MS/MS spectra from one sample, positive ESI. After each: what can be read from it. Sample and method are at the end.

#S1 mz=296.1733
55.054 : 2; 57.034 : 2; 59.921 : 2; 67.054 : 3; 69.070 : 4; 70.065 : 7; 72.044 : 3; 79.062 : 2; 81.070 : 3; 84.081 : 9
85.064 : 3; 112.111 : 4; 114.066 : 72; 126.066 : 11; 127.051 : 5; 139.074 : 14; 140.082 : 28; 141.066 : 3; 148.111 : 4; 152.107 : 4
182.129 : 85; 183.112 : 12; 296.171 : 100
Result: Low-mass fragments fit 140.082 C6H10N3O+, 127.051 C5H7N2O2+, 126.066 C5H8N3O+, 114.066 C4H8N3O+, 84.081 C5H10N+, 70.065 C4H8N+. Ranked ion formulas (unconfirmed): C13H22N5O3+ (97% of fragment height). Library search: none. Retention time: 3.7 min.

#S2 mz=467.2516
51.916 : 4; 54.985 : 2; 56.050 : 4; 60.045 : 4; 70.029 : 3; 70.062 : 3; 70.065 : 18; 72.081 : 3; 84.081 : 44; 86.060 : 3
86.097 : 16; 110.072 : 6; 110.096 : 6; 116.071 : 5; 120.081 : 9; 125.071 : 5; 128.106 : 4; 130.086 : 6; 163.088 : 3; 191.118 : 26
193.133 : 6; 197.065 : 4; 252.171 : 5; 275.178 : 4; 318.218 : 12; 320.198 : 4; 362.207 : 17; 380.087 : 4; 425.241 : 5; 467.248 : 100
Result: Neutral losses: C2H2O to 425.241. Low-mass fragments fit 125.071 C6H9N2O+, 120.081 C8H10N+, 116.071 C5H10NO2+, 110.096 C7H12N+, 86.097 C5H12N+, 86.060 C4H8NO+, 84.081 C5H10N+, 72.081 C4H10N+, 70.065 C4H8N+, 70.029 C3H4NO+, 60.045 C2H6NO+, 56.050 C3H6N+. Often a marker: 120.081 (phenylalanine immonium), 86.097 (leucine or isoleucine immonium), 84.081 (lysine or pipecolate immonium); isomers are possible. Ranked ion formulas (unconfirmed): C22H35N4O7+ (90% of fragment height). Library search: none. Retention time: 3.7 min.

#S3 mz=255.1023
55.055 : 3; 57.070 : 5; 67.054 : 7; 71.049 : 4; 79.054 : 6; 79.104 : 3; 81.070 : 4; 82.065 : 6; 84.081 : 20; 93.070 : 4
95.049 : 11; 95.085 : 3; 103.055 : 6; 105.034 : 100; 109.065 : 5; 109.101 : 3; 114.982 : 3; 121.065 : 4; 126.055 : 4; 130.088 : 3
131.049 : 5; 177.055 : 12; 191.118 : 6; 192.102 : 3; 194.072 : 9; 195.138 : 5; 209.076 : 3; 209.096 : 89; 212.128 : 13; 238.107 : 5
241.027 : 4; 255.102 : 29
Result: Neutral losses: CH2O2 to 209.096, C6H6 to 177.055. Low-mass fragments fit 103.055 C8H7+, 84.081 C5H10N+, 82.065 C5H8N+, 79.054 C6H7+, 67.054 C5H7+, 57.070 C4H9+. Often a marker: 84.081 (lysine or pipecolate immonium); isomers are possible. No confident formula. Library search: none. Retention time: 3.7 min.

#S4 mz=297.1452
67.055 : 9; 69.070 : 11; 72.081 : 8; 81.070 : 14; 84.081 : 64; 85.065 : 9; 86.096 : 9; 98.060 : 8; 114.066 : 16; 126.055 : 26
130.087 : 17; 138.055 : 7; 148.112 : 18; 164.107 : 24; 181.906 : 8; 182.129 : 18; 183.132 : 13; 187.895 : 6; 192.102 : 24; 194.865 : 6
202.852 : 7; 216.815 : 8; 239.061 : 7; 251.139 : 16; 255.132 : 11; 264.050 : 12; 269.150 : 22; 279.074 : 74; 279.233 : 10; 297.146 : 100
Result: Likely formula C14H20N2O5 ([M+H]+, ion C14H21N2O5+). Retention time: 3.7 min.
Peak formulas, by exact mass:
67.055: C5H7+
69.070: C5H9+
72.081: C4H10N+
81.070: C6H9+
84.081: C5H10N+
85.065: C5H9O+
86.096: C5H12N+
98.060: C5H8NO+
126.055: C6H8NO2+
130.087: C6H12NO2+
138.055: C7H8NO2+
148.112: C10H14N+
164.107: C10H14NO+
192.102: C11H14NO2+
251.139: C13H19N2O3+ loss of CH2O2
269.150: C13H21N2O4+ loss of CO
297.146: C14H21N2O5+ precursor

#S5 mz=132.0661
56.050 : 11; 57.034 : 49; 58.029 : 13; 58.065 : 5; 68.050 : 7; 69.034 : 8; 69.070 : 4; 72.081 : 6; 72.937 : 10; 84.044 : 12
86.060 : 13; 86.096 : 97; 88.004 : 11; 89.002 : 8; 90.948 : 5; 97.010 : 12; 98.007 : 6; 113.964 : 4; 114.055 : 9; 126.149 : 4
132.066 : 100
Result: The ion is C5H10NO3+. Retention time: 3.7 min.

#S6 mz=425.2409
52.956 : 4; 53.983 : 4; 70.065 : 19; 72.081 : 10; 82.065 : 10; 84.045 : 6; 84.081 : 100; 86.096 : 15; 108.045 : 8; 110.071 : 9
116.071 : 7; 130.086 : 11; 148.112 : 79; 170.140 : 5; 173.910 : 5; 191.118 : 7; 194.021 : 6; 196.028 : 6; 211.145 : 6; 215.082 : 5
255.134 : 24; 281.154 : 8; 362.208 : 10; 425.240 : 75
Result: Likely formula C20H32N4O6 ([M+H]+, ion C20H33N4O6+). A better scan would help confirm this. Retention time: 3.7 min.
Chance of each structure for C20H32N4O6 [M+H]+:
CC(=O)NC(C)C(=O)NC(C(=O)N1CCCC1C(=O)N1CCCC1C(=O)O)C(C)C (in silico): 0.14
other: 0.86
Peak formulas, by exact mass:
70.065: C4H8N+
72.081: C4H10N+
82.065: C5H8N+
84.045: C4H6NO+
84.081: C5H10N+
86.096: C5H12N+
108.045: C6H6NO+
110.071: C5H8N3+
116.071: C5H10NO2+
130.086: C6H12NO2+
148.112: C10H14N+
191.118: C11H15N2O+
211.145: C11H19N2O2+
215.082: C12H11N2O2+
255.134: C12H19N2O4+
362.208: C19H28N3O4+ loss of CH5NO2
425.240: C20H33N4O6+ precursor

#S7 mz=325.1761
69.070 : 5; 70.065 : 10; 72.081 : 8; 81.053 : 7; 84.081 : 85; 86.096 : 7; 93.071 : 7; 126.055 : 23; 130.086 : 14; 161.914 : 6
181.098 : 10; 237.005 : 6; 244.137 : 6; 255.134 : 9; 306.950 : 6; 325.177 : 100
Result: Likely formula C16H24N2O5 ([M+H]+, ion C16H25N2O5+). Likely class: Carboxylic acids and derivatives. Retention time: 3.7 min.
Peak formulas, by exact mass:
69.070: C5H9+
70.065: C4H8N+
72.081: C4H10N+
84.081: C5H10N+
86.096: C5H12N+
93.071: C7H9+
126.055: C6H8NO2+
130.086: C6H12NO2+
181.098: C9H13N2O2+
255.134: C12H19N2O4+ loss of C4H6O
325.177: C16H25N2O5+ precursor

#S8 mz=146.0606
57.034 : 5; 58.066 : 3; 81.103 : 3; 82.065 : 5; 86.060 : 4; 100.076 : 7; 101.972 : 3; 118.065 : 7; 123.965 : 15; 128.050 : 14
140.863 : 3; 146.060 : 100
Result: The ion is C9H8NO+. Retention time: 3.8 min.

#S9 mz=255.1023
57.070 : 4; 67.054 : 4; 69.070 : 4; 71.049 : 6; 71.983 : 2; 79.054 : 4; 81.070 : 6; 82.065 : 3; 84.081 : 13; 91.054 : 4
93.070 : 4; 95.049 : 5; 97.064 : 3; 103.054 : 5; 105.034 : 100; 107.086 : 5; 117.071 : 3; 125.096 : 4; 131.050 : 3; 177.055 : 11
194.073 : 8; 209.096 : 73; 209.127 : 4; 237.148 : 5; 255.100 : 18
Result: Neutral losses: CH2O2 to 209.096, C6H6 to 177.055. Low-mass fragments fit 107.086 C8H11+, 103.054 C8H7+, 84.081 C5H10N+, 81.070 C6H9+, 71.049 C4H7O+. No confident formula. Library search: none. Retention time: 3.8 min.

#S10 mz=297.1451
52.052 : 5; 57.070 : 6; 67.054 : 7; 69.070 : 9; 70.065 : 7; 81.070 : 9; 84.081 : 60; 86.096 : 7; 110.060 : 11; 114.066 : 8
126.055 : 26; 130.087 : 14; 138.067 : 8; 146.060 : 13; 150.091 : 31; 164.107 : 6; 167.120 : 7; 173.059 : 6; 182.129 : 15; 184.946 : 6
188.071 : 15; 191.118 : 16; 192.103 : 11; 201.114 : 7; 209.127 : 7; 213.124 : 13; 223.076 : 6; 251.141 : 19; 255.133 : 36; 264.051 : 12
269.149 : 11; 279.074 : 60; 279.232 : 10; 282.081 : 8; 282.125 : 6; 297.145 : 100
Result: Likely formula C14H20N2O5 ([M+H]+, ion C14H21N2O5+). Likely class: Carboxylic acids and derivatives. Retention time: 3.8 min.
Peak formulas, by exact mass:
57.070: C4H9+
67.054: C5H7+
69.070: C5H9+
70.065: C4H8N+
81.070: C6H9+
84.081: C5H10N+
86.096: C5H12N+
110.060: C6H8NO+
126.055: C6H8NO2+
130.087: C6H12NO2+
138.067: C8H10O2+•
146.060: C9H8NO+
150.091: C9H12NO+
164.107: C10H14NO+
188.071: C11H10NO2+
191.118: C11H15N2O+
192.103: C11H14NO2+
201.114: C13H15NO+•
213.124: C10H17N2O3+ loss of C4H4O2
255.133: C12H19N2O4+ loss of C2H2O
269.149: C13H21N2O4+ loss of CO
297.145: C14H21N2O5+ precursor

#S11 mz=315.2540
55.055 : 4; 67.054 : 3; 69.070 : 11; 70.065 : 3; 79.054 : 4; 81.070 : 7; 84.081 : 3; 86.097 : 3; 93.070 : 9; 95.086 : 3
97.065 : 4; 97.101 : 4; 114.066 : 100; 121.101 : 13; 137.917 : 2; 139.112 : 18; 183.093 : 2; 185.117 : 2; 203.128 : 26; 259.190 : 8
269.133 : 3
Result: The ion is C18H35O4+. Retention time: 3.8 min.

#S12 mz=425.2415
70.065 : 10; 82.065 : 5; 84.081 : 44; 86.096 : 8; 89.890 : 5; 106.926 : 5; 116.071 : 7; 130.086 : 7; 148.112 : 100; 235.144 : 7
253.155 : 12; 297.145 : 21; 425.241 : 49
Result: Likely formula C20H32N4O6 ([M+H]+, ion C20H33N4O6+). Likely class: Polypeptides. A better scan would help confirm this. Retention time: 3.8 min.
Chance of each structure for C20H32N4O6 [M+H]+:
CC(=O)NC(C)C(=O)NC(C(=O)N1CCCC1C(=O)N1CCCC1C(=O)O)C(C)C (in silico): 0.14
other: 0.86
Peak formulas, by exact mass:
70.065: C4H8N+
82.065: C5H8N+
84.081: C5H10N+
86.096: C5H12N+
116.071: C5H10NO2+
130.086: C6H12NO2+
148.112: C10H14N+
235.144: C13H19N2O2+
253.155: C13H21N2O3+
297.145: C14H21N2O5+
425.241: C20H33N4O6+ precursor

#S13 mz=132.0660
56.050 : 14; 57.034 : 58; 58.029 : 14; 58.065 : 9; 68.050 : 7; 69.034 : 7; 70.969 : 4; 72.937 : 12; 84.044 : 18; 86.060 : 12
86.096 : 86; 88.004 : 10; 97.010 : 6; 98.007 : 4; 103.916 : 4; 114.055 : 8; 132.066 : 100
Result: Likely formula C5H9NO3 ([M+H]+, ion C5H10NO3+). Retention time: 3.9 min.
Chance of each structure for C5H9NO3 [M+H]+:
[2-(hydroxymethyl)-4,5-dihydro-1,3-oxazol-4-yl]methanol, OCC1=NC(CO)CO1: 0.07
2-(hydroxymethyl)-3,4-dihydro-2H-pyrrole-3,4-diol, OCC1N=CC(O)C1O: 0.05
other: 0.88
Peak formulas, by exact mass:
56.050: C3H6N+ loss of C2H4O3
57.034: C3H5O+ loss of C2H5NO2
58.029: C2H4NO+ loss of C3H6O2
58.065: C3H8N+ loss of C2H2O3
68.050: C4H6N+ loss of CH2O2 + H2O
69.034: C4H5O+ loss of CH5NO2
84.044: C4H6NO+ loss of CH4O2
86.060: C4H8NO+ loss of CH2O2
114.055: C5H8NO2+ loss of H2O
132.066: C5H10NO3+ precursor

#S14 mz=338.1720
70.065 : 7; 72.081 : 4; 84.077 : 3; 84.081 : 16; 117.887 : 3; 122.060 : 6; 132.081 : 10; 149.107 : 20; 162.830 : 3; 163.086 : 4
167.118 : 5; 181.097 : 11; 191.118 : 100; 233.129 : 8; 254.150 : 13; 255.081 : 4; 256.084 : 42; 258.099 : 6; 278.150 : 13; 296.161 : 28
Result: Ion formula probably C16H24N3O5+. This ion alone may not settle the call. Retention time: 3.9 min.
Peak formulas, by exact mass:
70.065: C4H8N+
84.081: C5H10N+
122.060: C7H8NO+
132.081: C9H10N+
149.107: C9H13N2+
167.118: C9H15N2O+
181.097: C9H13N2O2+
191.118: C11H15N2O+
233.129: C13H17N2O2+
254.150: C12H20N3O3+ loss of C4H4O2
256.084: C14H12N2O3+•
278.150: C14H20N3O3+ loss of C2H4O2
296.161: C14H22N3O4+ loss of C2H2O

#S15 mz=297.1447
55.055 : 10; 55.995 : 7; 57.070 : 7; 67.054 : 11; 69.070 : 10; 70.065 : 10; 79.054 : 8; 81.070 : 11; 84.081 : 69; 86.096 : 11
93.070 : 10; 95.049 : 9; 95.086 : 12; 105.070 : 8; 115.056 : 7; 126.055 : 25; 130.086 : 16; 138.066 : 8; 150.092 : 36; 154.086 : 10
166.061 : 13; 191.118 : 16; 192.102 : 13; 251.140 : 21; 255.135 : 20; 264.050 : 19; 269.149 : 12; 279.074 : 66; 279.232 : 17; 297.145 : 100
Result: Likely formula C14H20N2O5 ([M+H]+, ion C14H21N2O5+). Likely class: Carboxylic acids and derivatives. Retention time: 3.9 min.
Peak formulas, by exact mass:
55.055: C4H7+
57.070: C4H9+
67.054: C5H7+
69.070: C5H9+
70.065: C4H8N+
79.054: C6H7+
81.070: C6H9+
84.081: C5H10N+
86.096: C5H12N+
93.070: C7H9+
95.049: C6H7O+
95.086: C7H11+
105.070: C8H9+
126.055: C6H8NO2+
130.086: C6H12NO2+
150.092: C9H12NO+
154.086: C8H12NO2+
191.118: C11H15N2O+
192.102: C11H14NO2+
251.140: C13H19N2O3+ loss of CH2O2
255.135: C12H19N2O4+ loss of C2H2O
269.149: C13H21N2O4+ loss of CO
297.145: C14H21N2O5+ precursor

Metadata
Organism: Mus musculus
Instrument: Q Exactive
Method: Q Exactive
Strain: C57BL/6J
Material: feces
Dataset: Hyperglycemic Gut Antibiotic Resilience
Repository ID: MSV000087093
